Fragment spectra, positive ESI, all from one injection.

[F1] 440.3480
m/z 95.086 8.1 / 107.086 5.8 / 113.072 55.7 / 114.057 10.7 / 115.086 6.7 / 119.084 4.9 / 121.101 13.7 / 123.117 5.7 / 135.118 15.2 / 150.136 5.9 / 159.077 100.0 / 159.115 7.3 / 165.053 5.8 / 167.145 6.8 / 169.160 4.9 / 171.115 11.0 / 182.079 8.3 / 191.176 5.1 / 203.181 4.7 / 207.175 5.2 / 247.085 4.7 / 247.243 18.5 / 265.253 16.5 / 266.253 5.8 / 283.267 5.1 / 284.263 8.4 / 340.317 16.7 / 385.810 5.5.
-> Likely formula C24H45N3O4 ([M+H]+, ion C24H46N3O4+). Likely class: Carboxylic acids and derivatives. A better scan would help confirm this. Confidence 0.89. Eluted at 7.0 min.
Peak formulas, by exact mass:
  265.253 C18H33O+
  207.175 C14H23O+
  159.077 C6H11N2O3+
  123.117 C9H15+
  121.101 C9H13+
  115.086 C5H11N2O+
  107.086 C8H11+
  95.086 C7H11+

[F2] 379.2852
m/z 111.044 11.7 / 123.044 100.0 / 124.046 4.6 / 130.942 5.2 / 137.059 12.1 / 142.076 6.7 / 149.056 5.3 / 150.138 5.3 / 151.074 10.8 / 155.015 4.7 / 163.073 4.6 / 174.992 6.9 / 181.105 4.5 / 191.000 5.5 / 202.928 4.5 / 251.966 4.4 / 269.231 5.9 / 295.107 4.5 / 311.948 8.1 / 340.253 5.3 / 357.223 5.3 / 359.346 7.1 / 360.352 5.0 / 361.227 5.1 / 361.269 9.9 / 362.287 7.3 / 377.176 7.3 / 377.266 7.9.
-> Likely formula C23H38O4 ([M+H]+, ion C23H39O4+). A better scan would help confirm this. Confidence 0.74. Eluted at 7.0 min.
Peak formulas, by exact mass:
  151.074 C9H11O2+
  137.059 C8H9O2+
  123.044 C7H7O2+
  111.044 C6H7O2+

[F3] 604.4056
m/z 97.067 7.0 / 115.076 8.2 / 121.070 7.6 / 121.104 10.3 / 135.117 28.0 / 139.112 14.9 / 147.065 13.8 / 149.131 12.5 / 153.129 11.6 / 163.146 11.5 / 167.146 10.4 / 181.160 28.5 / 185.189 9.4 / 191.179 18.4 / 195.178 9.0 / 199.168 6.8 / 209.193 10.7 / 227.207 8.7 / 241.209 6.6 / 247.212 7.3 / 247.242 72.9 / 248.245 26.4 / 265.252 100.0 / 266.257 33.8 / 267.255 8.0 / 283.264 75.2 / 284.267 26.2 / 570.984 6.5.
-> [M+NH4]+ of C31H54O10; best candidate, uncertain: CCCCCCCCCc1ccc(OCCOCCOCCOCCOCCOCCOCCOCC(=O)O)cc1. A better scan would help confirm this. Confidence 0.50. Eluted at 7.1 min.
Candidates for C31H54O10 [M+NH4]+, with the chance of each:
  CCCCCCCCCc1ccc(OCCOCCOCCOCCOCCOCCOCCOCC(=O)O)cc1: 0.50
  CCC(C)CCC(CC)c1ccc(OCCOCCOCCOCCOCCOCCOCCOCC(=O)O)cc1: 0.05
  not listed: 0.45
Peak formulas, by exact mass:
  283.264 C18H35O2+
  265.252 C18H33O+
  247.242 C18H31+
  191.179 C14H23+
  185.189 C12H25O+
  147.065 C6H11O4+
  139.112 C9H15O+
  135.117 C10H15+
  115.076 C6H11O2+

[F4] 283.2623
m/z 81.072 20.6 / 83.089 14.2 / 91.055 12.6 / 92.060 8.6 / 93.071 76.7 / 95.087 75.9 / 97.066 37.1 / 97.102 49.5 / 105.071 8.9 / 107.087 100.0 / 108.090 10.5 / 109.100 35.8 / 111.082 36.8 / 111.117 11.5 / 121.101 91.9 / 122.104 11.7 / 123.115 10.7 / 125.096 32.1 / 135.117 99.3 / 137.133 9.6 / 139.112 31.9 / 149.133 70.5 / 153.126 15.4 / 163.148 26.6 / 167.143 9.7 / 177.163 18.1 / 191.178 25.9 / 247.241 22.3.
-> The ion is C18H35O2+. Another ion of the same compound would help confirm this. Eluted at 7.1 min.

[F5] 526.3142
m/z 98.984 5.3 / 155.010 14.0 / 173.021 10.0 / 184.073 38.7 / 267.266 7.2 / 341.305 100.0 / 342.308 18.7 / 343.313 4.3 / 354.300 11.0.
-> Tentatively the lipid LPS 18:0 (C24H48NO9P, [M+H]+). Confidence 0.57. Eluted at 7.1 min.
Peak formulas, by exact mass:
  354.300 C21H40NO3+
  341.305 C21H41O3+
  184.073 C5H15NO4P+
  173.021 C3H10O6P+
  155.010 C3H8O5P+
  98.984 H4O4P+

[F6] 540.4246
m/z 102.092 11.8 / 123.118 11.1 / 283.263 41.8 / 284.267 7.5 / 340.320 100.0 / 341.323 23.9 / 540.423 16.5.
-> Likely formula C31H57NO6 ([M+H]+, ion C31H58NO6+). Likely class: Fatty Acyls. Confidence 0.81. Eluted at 7.1 min.
Candidates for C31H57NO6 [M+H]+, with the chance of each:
  CCCCCCCCCCCCCCCC(=O)OCCN1C(C)(C)CC(OC(=O)CCC(=O)O)CC1(C)C (in silico): 0.23
  not listed: 0.77
Peak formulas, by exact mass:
  540.423 C31H58NO6+ precursor
  340.320 C21H42NO2+
  283.263 C18H35O2+
  123.118 C9H15+
  102.092 C5H12NO+

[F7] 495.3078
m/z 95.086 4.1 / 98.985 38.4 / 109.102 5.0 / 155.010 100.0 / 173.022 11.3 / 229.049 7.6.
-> Tentative composition C24H48O8P+. A better scan would help confirm this. Confidence 0.78. Eluted at 7.2 min.
Peak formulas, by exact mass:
  173.022 C3H10O6P+
  155.010 C3H8O5P+
  109.102 C8H13+
  95.086 C7H11+

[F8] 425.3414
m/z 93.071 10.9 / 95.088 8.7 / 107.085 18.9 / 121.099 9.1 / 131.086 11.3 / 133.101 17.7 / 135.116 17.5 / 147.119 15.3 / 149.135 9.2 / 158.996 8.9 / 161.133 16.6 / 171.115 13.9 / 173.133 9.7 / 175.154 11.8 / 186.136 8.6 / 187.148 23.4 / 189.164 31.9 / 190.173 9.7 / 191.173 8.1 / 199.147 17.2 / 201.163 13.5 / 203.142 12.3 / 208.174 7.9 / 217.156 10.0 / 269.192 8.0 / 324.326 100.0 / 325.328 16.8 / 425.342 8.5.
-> Tentative composition C29H45O2+. Eluted at 7.2 min.

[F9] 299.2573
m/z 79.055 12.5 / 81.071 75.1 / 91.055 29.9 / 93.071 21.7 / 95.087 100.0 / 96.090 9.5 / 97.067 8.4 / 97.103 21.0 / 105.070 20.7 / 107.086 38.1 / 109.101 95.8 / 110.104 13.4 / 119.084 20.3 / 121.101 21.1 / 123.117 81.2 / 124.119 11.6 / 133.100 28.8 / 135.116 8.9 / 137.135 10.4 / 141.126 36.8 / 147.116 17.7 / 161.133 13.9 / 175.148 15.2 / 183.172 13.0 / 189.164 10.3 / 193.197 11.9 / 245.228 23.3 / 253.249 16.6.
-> The ion is C18H35O3+. A better scan would help confirm this. Eluted at 7.2 min.

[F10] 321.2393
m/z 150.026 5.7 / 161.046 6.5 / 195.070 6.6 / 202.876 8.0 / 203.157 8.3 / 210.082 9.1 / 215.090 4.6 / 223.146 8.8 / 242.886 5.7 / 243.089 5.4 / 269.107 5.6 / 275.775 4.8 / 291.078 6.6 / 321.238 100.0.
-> The ion is C18H34NaO3+. Another ion of the same compound would help confirm this. Eluted at 7.3 min.

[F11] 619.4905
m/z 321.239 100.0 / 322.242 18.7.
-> Tentative composition C36H68NaO6+. Confidence 0.82. Eluted at 7.3 min.
Peak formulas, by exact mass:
  321.239 C18H34NaO3+

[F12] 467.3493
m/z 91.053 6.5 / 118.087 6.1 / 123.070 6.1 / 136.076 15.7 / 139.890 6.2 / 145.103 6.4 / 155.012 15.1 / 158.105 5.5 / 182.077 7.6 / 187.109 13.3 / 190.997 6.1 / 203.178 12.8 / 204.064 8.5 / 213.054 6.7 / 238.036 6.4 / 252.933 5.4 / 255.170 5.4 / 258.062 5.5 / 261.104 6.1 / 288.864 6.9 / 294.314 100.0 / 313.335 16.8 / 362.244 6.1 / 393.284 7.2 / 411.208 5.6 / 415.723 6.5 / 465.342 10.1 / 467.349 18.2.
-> Low-mass fragments fit 136.076 C8H10NO+, 118.087 C5H12NO2+. Eluted at 7.3 min.

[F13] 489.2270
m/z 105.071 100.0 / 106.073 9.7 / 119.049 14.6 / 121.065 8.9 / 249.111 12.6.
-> Tentative composition C30H33O6+. Another ion of the same compound would help confirm this. Confidence 0.75. Eluted at 7.5 min.
Peak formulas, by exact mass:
  249.111 C14H17O4+
  121.065 C8H9O+
  119.049 C8H7O+
  105.071 C8H9+

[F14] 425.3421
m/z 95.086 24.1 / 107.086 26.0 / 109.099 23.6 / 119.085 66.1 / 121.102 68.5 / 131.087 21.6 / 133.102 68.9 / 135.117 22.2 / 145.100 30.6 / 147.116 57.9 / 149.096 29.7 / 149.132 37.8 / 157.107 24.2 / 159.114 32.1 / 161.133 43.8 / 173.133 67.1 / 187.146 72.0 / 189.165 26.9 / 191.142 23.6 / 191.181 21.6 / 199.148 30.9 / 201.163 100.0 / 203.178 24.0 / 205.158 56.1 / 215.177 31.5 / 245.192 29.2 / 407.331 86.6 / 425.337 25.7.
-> The ion is C29H45O2+. Eluted at 7.5 min.

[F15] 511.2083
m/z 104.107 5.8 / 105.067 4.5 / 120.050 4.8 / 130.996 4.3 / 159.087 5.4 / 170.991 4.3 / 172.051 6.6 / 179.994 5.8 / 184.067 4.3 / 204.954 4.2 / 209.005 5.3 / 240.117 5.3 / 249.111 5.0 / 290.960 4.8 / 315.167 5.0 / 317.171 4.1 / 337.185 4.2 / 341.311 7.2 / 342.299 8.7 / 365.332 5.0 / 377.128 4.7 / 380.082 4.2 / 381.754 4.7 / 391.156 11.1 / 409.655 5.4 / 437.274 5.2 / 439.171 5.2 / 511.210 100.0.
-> Tentative composition C30H32NaO6+. Another ion of the same compound would help confirm this. Eluted at 7.6 min.

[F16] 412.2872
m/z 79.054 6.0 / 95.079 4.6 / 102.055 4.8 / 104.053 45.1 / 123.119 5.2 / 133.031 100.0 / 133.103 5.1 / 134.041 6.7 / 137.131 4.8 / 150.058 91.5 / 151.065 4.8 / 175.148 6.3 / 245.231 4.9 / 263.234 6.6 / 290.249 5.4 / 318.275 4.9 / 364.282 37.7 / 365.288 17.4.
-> Tentatively the lipid FA 18:2 amide of methionine (C23H41NO3S, [M+H]+). Confidence 0.58. Eluted at 7.6 min.
Peak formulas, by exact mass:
  290.249 C19H32NO+
  175.148 C13H19+
  150.058 C5H12NO2S+
  133.031 C5H9O2S+
  104.053 C4H10NS+
  102.055 C4H8NO2+
  79.054 C6H7+

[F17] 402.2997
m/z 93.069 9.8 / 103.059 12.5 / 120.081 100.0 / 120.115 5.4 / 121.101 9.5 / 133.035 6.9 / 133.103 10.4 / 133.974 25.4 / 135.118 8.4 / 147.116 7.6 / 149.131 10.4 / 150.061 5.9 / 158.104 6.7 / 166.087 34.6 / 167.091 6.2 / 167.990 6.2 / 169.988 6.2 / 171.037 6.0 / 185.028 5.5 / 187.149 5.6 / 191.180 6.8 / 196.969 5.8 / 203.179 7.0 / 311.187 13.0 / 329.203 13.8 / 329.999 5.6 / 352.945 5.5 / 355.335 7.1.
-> Probably FA 16:1 amide of phenylalanine, C25H39NO3, as [M+H]+. Confidence 0.76. Eluted at 7.7 min.
Peak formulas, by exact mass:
  203.179 C15H23+
  191.180 C14H23+
  166.087 C9H12NO2+
  149.131 C11H17+
  147.116 C11H15+
  121.101 C9H13+
  120.081 C8H10N+
  93.069 C7H9+

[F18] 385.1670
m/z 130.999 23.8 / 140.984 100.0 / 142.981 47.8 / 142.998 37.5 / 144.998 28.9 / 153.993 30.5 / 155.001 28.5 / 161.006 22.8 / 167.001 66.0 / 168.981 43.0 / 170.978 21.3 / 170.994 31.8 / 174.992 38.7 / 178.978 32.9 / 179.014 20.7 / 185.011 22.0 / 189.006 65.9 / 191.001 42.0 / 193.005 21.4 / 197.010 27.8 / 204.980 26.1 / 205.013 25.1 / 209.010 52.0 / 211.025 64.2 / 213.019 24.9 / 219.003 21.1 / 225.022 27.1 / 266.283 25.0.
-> Likely metal adduct ion. Confidence 0.65. Eluted at 7.8 min.

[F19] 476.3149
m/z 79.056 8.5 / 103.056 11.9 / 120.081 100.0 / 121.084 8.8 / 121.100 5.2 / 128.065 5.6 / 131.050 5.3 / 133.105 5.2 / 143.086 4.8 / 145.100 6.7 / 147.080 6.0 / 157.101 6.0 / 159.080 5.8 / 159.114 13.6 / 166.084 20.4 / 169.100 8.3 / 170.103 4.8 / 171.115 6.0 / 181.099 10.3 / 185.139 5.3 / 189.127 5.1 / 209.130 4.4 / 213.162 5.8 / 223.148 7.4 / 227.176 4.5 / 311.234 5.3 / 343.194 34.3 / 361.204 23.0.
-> Probably FA 22:6 amide of phenylalanine, C31H41NO3, as [M+H]+. Confidence 0.76. Eluted at 7.9 min.
Peak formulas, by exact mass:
  361.204 C24H27NO2+•
  343.194 C24H25NO+•
  223.148 C17H19+
  189.127 C13H17O+
  159.080 C11H11O+
  157.101 C12H13+
  147.080 C10H11O+
  143.086 C11H11+
  121.100 C9H13+
  120.081 C8H10N+

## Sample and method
Sample origin: Mus musculus
MS platform: impact
Study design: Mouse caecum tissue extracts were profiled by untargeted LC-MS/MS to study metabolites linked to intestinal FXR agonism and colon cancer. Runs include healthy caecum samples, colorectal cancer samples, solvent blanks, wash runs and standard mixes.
Material: caecum tissue
Health: healthy
Extract: methanol-water (1:1)
Method: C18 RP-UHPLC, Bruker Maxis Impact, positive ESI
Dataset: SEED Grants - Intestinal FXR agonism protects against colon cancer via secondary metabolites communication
